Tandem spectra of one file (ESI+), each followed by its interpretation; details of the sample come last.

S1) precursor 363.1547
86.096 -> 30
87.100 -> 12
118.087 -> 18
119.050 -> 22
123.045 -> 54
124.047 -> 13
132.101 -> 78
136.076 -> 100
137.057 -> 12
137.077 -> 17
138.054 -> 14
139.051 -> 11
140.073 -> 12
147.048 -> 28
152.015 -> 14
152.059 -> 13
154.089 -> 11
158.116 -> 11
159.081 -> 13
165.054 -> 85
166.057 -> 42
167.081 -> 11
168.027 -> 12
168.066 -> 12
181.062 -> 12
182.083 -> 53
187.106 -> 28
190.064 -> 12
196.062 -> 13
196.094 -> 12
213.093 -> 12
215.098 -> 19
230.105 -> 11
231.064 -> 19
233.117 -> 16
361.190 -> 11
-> Tentative composition C18H23N2O6+. Likely class: Carboxylic acids and derivatives. RT 0.4 min.
Annotated peaks: 86.096: C5H12N+; 118.087: C5H12NO2+; 119.050: C8H7O+; 123.045: C7H7O2+; 132.101: C6H14NO2+; 136.076: C8H10NO+; 138.054: C7H8NO2+; 139.051: C6H7N2O2+; 158.116: C8H16NO2+; 159.081: C11H11O+; 165.054: C9H9O3+; 167.081: C8H11N2O2+; 168.066: C8H10NO3+; 181.062: C8H9N2O3+; 190.064: C14H8N+; 231.064: C13H11O4+; 233.117: C14H17O3+

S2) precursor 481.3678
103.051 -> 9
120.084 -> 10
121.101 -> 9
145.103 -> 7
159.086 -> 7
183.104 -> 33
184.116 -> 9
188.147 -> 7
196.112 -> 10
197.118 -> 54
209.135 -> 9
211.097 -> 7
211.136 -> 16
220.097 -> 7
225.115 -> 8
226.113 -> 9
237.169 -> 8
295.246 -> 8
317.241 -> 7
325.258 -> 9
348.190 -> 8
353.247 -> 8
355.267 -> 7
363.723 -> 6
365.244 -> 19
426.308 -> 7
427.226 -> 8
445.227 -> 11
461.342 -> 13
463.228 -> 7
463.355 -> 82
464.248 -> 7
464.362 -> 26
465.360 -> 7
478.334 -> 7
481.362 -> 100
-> Mass differences fit H2O to 463.355. Low-mass fragments fit 121.101 C9H13+. RT 4.9 min.

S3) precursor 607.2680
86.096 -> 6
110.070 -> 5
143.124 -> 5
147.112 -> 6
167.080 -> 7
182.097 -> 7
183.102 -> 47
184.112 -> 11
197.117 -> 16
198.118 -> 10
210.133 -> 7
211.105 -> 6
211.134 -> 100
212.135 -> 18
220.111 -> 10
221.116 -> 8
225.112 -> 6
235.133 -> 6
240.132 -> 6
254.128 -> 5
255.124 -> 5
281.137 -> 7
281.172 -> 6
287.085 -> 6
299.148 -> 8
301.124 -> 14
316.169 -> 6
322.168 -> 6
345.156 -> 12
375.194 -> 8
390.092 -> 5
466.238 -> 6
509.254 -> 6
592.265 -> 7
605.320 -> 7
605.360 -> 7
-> Low-mass fragments fit 147.112 C6H15N2O2+, 86.096 C5H12N+. RT 4.0 min.

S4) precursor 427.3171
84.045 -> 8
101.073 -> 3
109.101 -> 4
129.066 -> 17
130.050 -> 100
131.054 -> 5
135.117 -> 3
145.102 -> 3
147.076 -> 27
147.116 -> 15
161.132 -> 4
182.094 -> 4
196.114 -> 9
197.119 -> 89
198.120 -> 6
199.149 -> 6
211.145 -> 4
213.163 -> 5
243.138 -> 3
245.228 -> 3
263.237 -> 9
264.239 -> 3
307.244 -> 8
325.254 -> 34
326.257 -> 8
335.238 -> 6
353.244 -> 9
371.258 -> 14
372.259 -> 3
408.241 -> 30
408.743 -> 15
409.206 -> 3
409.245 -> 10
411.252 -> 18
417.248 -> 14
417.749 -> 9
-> Likely formula C23H42N2O5 ([M+H]+, ion C23H43N2O5+). Likely class: Carboxylic acids and derivatives. RT 5.7 min.
Annotated peaks: 84.045: C4H6NO+; 129.066: C5H9N2O2+; 130.050: C5H8NO3+; 147.076: C5H11N2O3+; 147.116: C11H15+; 197.119: C11H17O3+; 199.149: C15H19+; 211.145: C11H19N2O2+; 213.163: C16H21+; 263.237: C18H31O+; 353.244: C19H33N2O4+

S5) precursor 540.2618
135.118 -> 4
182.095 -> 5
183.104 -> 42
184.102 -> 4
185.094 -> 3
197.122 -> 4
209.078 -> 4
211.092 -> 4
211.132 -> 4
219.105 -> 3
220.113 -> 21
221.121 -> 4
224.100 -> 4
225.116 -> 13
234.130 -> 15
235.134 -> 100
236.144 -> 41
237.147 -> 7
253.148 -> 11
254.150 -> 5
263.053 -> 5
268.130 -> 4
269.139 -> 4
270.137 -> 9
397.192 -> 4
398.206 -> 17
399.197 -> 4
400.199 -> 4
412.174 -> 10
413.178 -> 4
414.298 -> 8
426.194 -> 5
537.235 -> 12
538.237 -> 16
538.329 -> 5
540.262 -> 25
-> Formula candidates: C27H42NO8S+ 0.26. RT 5.4 min.

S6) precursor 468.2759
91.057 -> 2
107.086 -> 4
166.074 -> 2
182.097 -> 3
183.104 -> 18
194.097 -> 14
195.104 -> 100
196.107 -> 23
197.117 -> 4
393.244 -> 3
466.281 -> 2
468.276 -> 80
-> Formula candidates: C25H42NO5S+ 0.25. RT 5.1 min.

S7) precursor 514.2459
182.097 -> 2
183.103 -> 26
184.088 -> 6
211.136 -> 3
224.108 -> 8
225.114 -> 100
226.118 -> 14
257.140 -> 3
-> Formula candidates: C28H36NO8+ 0.13. RT 5.4 min.

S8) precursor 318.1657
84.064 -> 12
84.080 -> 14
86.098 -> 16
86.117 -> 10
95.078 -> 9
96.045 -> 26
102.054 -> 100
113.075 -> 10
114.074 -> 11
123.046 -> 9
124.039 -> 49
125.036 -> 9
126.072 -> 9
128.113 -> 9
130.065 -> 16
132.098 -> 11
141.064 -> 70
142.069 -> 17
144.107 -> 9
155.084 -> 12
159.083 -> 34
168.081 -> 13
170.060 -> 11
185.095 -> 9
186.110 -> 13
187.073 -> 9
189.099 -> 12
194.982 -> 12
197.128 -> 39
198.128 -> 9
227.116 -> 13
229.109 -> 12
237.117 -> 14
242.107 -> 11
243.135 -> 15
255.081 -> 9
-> Likely formula C13H23N3O6 ([M+H]+, ion C13H24N3O6+). A better scan would help confirm this. RT 0.7 min.
Annotated peaks: 84.080: C5H10N+; 96.045: C5H6NO+; 102.054: C4H8NO2+; 124.039: C6H6NO2+; 130.065: C9H8N+; 141.064: C6H9N2O2+; 155.084: C12H11+; 168.081: C12H10N+; 170.060: C11H8NO+; 197.128: C10H17N2O2+; 243.135: C11H19N2O4+
Possible structures for C13H23N3O6 [M+H]+ (probability): 9% CC(C)CC(NC(=O)CNC(=O)CCC(N)C(=O)O)C(=O)O (in silico); 8% Glu-Gly-Leu, CC(C)CC(NC(=O)CNC(=O)C(N)CCC(=O)O)C(=O)O; 4% Glu-Gly-Ile, CCC(C)C(NC(=O)CNC(=O)C(N)CCC(=O)O)C(=O)O; 79% other

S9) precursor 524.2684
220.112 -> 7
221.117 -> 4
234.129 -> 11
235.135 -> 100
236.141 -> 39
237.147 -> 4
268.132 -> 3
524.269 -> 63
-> Formula candidates: C27H42NO7S+ 0.37. RT 4.7 min.

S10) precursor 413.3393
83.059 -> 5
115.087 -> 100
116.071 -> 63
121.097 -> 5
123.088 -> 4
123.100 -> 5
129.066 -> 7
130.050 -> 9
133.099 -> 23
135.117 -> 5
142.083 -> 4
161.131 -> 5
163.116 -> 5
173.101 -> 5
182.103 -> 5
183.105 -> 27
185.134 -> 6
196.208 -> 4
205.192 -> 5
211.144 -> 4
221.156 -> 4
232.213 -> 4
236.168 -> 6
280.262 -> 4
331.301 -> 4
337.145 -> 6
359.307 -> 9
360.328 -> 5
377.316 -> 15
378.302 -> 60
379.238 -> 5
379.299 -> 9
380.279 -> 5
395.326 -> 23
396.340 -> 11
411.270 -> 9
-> Likely formula C23H44N2O4 ([M+H]+, ion C23H45N2O4+). Likely class: Carboxylic acids and derivatives. RT 5.2 min.
Annotated peaks: 83.059: C4H7N2+; 115.087: C5H11N2O+; 116.071: C5H10NO2+; 121.097: C4H13N2O2+; 129.066: C5H9N2O2+; 130.050: C5H8NO3+; 135.117: C10H15+; 161.131: C12H17+; 205.192: C10H25N2O2+; 211.144: C11H19N2O2+; 280.262: C18H34NO+; 359.307: C23H39N2O+; 377.316: C23H41N2O2+; 378.302: C23H40NO3+; 395.326: C23H43N2O3+

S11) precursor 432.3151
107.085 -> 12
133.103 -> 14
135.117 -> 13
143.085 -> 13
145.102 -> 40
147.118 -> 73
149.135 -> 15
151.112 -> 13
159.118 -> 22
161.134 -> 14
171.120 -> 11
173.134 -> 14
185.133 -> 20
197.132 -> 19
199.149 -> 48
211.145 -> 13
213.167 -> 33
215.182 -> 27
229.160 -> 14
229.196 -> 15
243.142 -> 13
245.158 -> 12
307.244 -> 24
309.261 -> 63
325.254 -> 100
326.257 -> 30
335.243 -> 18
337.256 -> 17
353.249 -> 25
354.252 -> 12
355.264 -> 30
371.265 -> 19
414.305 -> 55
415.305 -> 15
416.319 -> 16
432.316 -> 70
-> Mass differences fit H2O to 414.305. Low-mass fragments fit 159.118 C12H15+, 147.118 C11H15+, 143.085 C11H11+, 135.117 C10H15+. RT 5.0 min.

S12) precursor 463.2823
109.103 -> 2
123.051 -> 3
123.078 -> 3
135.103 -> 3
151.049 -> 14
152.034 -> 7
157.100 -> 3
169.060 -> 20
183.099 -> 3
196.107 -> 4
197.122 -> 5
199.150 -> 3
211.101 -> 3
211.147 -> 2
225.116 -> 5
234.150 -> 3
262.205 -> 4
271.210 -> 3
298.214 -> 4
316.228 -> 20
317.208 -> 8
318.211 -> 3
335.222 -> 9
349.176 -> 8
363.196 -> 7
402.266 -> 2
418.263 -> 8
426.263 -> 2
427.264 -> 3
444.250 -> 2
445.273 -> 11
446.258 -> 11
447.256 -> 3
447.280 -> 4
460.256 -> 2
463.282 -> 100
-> Formula candidates: C22H43N2O6S+ 0.21. Mass differences fit H2O to 445.273, CH3NO to 418.263. RT 5.0 min.

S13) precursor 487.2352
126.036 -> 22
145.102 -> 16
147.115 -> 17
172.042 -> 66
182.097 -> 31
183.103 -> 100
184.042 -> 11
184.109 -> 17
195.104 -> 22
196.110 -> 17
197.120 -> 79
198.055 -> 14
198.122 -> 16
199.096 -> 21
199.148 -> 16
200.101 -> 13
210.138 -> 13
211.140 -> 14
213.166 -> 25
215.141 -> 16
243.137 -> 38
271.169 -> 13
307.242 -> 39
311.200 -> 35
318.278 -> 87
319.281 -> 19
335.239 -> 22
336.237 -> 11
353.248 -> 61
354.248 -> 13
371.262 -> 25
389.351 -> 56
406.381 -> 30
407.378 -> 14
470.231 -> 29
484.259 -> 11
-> Tentative composition C24H39O8S+. A better scan would help confirm this. RT 4.4 min.

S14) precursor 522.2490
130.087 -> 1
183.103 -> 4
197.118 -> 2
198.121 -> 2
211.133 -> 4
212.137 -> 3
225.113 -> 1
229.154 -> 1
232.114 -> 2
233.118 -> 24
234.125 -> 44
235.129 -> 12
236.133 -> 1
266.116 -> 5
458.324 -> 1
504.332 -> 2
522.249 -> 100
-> Formula candidates: C25H41NNaO7S+ 0.11. RT 4.2 min.

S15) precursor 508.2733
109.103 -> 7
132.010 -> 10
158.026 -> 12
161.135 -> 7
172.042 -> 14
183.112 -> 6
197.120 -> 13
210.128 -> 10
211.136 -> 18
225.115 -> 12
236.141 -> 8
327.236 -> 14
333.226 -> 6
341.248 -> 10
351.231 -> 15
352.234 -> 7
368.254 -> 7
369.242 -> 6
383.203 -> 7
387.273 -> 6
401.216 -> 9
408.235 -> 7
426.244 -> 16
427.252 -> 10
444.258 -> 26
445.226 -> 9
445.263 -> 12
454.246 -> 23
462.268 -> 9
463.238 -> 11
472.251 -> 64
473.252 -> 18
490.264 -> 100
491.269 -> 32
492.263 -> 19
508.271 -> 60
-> Mass differences fit H2O to 490.264, 2 H2O to 472.251, CH2O2 + H2O to 444.258. RT 5.6 min.

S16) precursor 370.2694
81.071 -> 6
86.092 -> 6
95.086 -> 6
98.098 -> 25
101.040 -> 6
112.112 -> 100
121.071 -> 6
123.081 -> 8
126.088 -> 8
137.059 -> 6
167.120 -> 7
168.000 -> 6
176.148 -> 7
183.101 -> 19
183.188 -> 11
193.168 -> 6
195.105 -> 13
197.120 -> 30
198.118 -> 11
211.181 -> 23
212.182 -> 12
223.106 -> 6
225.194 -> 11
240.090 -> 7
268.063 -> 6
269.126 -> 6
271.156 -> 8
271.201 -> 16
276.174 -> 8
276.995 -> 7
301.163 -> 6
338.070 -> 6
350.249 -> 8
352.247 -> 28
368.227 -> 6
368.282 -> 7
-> Low-mass fragments fit 112.112 C7H14N+, 95.086 C7H11+, 81.071 C6H9+. RT 4.0 min.

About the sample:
Source: Mus musculus
Mass spectrometer: impact
Extract: methanol-water (1:1)
Material: caecum tissue
Health: healthy
Method: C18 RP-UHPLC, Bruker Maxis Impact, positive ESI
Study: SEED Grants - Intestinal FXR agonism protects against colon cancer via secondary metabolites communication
